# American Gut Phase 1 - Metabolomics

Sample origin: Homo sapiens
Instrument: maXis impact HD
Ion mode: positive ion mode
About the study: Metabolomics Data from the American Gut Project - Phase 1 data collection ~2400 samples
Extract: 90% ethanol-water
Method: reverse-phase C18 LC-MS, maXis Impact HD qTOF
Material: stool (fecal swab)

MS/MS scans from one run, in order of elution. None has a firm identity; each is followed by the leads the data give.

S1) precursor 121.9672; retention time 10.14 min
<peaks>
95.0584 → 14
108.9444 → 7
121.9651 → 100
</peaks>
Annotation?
Likely inorganic or metal-containing ion. A better scan would help confirm this. Estimated probability 0.73.

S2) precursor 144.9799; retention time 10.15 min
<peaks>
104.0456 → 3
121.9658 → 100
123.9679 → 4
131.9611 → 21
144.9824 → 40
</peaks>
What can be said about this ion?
Likely inorganic or metal-containing ion. Estimated probability 0.80.

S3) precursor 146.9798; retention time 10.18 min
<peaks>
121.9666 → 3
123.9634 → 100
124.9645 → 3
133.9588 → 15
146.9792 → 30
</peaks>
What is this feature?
Likely inorganic or metal-containing ion. Estimated probability 0.80.
